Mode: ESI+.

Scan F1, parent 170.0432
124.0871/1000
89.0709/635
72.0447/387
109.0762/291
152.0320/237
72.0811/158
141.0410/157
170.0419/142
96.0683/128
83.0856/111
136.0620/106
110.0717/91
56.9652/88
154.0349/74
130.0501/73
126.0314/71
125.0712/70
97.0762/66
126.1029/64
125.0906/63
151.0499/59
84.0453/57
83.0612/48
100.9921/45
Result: Best ion formula, uncertain: C5H9NNaO4+. Another ion of the same compound would help confirm this. RT = 23 s

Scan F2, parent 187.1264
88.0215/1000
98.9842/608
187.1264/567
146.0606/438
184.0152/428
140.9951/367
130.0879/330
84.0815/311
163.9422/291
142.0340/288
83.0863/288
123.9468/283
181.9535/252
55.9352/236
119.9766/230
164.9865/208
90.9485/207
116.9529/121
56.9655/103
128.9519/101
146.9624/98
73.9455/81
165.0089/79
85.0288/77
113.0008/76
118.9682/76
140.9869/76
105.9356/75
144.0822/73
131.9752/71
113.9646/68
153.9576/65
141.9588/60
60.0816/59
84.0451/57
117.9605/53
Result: Best ion formula, uncertain: C9H19N2S+. This spectrum alone may not be enough to confirm it. Much of the strong signal is not assigned to this ion. RT = 50 s

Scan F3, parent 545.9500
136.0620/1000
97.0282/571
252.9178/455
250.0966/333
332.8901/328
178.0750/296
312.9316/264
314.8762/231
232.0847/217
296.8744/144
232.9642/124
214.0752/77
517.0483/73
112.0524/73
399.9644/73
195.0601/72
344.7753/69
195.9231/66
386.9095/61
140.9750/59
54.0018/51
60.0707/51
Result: Tentatively Phosphoadenosine phosphosulfate, Nc1ncnc2c1ncn2C1OC(COP(=O)(O)OS(=O)(=O)O)C(OP(=O)(O)O)C1O or a related isomer (C10H15N5O13P2S, [M+K]+). Likely class: Purine nucleotides. Confidence 0.56. RT = 51 s.
Candidates for C10H15N5O13P2S [M+K]+, with the chance of each: Phosphoadenosine phosphosulfate, Nc1ncnc2c1ncn2C1OC(COP(=O)(O)OS(=O)(=O)O)C(OP(=O)(O)O)C1O 0.34 | 2'-phospho-5'-adenylyl sulfate, Nc1ncnc2c1ncn2C1OC(COP(=O)(O)OS(=O)(=O)O)C(O)C1OP(=O)(O)O 0.04 | none of these 0.62
Peak assignments: 97.0282: C5H5O2+ | 136.0620: C5H6N5+ | 140.9750: C4HN2O2S+

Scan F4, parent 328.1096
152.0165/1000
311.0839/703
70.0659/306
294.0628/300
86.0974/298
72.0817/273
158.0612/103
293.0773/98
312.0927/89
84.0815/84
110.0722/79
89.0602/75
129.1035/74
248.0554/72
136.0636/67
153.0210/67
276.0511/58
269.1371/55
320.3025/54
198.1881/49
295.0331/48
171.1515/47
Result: Losses from the precursor: NH3 to 311.0839. Formula candidates: C17H18N3O2S+ 0.51. Top candidate: [M+H]+ of C17H17N3O2S. If C17H18N3O2S+: fragment formulas: 311.0839 C17H15N2O2S+, 158.0612 C10H8NO+, 152.0165 C7H6NOS+, 110.0722 C5H8N3+, 86.0974 C5H12N+, 84.0815 C5H10N+, 72.0817 C4H10N+, 70.0659 C4H8N+. RT = 127 s

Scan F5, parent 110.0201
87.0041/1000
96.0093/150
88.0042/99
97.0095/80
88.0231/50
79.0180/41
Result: Probably not a sample metabolite as such: magnesium adduct ion, MgC2H7O2Na+. A better scan would help confirm this. Confidence 0.75. RT = 139 s

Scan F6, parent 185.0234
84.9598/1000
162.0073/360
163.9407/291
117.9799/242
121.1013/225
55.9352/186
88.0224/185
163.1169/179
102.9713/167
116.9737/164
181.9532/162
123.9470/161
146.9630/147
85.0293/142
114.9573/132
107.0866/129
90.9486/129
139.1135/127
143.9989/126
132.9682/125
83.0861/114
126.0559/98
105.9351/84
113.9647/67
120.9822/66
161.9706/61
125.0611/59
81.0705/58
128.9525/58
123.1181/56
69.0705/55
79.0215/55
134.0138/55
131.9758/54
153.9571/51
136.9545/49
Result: Likely inorganic or metal-containing ion. Confidence 0.80. RT = 159 s

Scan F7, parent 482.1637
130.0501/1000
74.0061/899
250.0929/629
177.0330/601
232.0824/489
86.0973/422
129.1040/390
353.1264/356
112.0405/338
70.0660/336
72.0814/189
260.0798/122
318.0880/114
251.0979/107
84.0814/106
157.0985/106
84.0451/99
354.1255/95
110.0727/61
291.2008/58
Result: Low-mass fragments fit 130.0501 C5H8NO3+, 112.0405 C5H6NO2+, 86.0973 C5H12N+, 84.0814 C5H10N+, 84.0451 C4H6NO+, 72.0814 C4H10N+, 70.0660 C4H8N+. Possible markers: 86.0973 (leucine or isoleucine immonium), 70.0660 (proline immonium). RT = 171 s

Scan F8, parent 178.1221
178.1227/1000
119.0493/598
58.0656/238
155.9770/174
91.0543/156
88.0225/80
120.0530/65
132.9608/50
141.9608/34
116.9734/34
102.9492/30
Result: Composition C11H16NO+; not identified further. A better scan would help confirm this. Confidence 0.94. RT = 297 s.
Candidates for C11H16NO [M]+, with the chance of each: trimethyl(phenacyl)azanium, C[N+](C)(C)CC(=O)c1ccccc1 0.18 | (3-formylphenyl)methyl-trimethylazanium, C[N+](C)(C)Cc1cccc(C=O)c1 0.15 | (2-formylphenyl)methyl-trimethylazanium, C[N+](C)(C)Cc1ccccc1C=O 0.13 | (4-formylphenyl)methyl-trimethylazanium, C[N+](C)(C)Cc1ccc(C=O)cc1 0.03 | none of these 0.51
Peak assignments: 58.0656: C3H8N+ | 91.0543: C7H7+ | 119.0493: C8H7O+ | 178.1227: precursor

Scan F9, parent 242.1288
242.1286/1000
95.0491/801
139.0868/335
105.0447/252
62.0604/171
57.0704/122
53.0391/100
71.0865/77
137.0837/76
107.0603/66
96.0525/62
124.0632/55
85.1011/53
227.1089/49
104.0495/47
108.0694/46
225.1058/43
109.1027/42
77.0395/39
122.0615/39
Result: Likely formula C14H15N3O ([M+H]+, ion C14H16N3O+). Confidence 0.84. RT = 298 s.
Peak assignments: 53.0391: C4H5+ | 57.0704: C4H9+ | 62.0604: C2H8NO+ | 71.0865: C5H11+ | 77.0395: C6H5+ | 95.0491: C6H7O+ | 104.0495: C7H6N+ | 105.0447: C6H5N2+ | 107.0603: C6H7N2+ | 139.0868: C7H11N2O+ | 242.1286: precursor

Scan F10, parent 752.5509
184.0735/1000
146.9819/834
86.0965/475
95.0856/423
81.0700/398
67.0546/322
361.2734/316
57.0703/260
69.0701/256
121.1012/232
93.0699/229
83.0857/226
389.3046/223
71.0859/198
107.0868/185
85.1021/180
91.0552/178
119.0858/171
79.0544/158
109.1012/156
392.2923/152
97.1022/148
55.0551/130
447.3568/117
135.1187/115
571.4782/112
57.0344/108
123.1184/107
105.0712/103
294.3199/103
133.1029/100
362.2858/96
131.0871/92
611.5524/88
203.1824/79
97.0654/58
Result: Low-mass fragments fit 121.1012 C9H13+, 119.0858 C9H11+, 109.1012 C8H13+, 97.1022 C7H13+, 97.0654 C6H9O+, 95.0856 C7H11+, 93.0699 C7H9+, 91.0552 C7H7+, 86.0965 C5H12N+, 85.1021 C6H13+, 83.0857 C6H11+, 81.0700 C6H9+, 79.0544 C6H7+, 71.0859 C5H11+, 69.0701 C5H9+, 67.0546 C5H7+, 57.0703 C4H9+, 57.0344 C3H5O+, 55.0551 C4H7+. Possible markers: 91.0552 (benzyl or tropylium). RT = 344 s

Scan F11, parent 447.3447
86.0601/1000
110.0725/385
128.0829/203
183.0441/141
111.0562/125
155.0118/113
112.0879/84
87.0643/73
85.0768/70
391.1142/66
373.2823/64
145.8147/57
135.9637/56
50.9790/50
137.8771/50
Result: Low-mass fragments fit 111.0562 C5H7N2O+, 86.0601 C4H8NO+, 85.0768 C4H9N2+. Formula candidates: C23H47N2O6+ 0.10. RT = 374 s

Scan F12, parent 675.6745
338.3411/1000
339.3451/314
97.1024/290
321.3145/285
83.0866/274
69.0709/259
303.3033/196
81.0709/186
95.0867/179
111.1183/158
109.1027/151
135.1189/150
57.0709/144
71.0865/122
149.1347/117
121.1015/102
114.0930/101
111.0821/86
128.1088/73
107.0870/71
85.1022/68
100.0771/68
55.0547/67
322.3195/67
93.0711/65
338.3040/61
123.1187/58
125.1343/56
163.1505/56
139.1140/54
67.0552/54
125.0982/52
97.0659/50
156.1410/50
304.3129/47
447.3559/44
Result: A weak lead: FA 22:1 amide, C22H43NO, [2M+H]+. Another ion of the same compound would help confirm this. Confidence 0.89. RT = 374 s.
Peak assignments: 55.0547: C4H7+ | 57.0709: C4H9+ | 67.0552: C5H7+ | 69.0709: C5H9+ | 71.0865: C5H11+ | 81.0709: C6H9+ | 83.0866: C6H11+ | 85.1022: C6H13+ | 93.0711: C7H9+ | 95.0867: C7H11+ | 97.0659: C6H9O+ | 121.1015: C9H13+ | 303.3033: C22H39+ | 321.3145: C22H41O+ | 338.3040: C21H40NO2+ | 338.3411: C22H44NO+

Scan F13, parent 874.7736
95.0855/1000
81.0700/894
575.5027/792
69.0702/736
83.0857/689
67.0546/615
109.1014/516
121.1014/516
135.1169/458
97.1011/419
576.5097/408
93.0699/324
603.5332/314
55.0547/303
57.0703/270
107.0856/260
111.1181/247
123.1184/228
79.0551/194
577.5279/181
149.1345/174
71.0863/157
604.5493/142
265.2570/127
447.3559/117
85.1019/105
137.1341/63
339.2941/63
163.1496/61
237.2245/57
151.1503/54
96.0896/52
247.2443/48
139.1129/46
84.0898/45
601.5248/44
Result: Low-mass fragments fit 135.1169 C10H15+, 121.1014 C9H13+, 109.1014 C8H13+, 107.0856 C8H11+, 97.1011 C7H13+, 95.0855 C7H11+, 93.0699 C7H9+, 85.1019 C6H13+, 83.0857 C6H11+, 81.0700 C6H9+, 79.0551 C6H7+, 71.0863 C5H11+, 69.0702 C5H9+, 67.0546 C5H7+, 57.0703 C4H9+, 55.0547 C4H7+. RT = 442 s

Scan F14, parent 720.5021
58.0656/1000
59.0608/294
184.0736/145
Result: Low-mass fragments fit 59.0608 C2H7N2+, 58.0656 C3H8N+. RT = 461 s

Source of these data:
Species: Mus musculus
MS platform: Q-Exactive
Preparation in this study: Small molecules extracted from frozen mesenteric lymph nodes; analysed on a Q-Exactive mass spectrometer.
Sample: genotype: LDLR knockout; medium: high-fat diet; material: mesenteric lymph node
Dataset: Mouse Mesenteric Lymph Node Metabolites
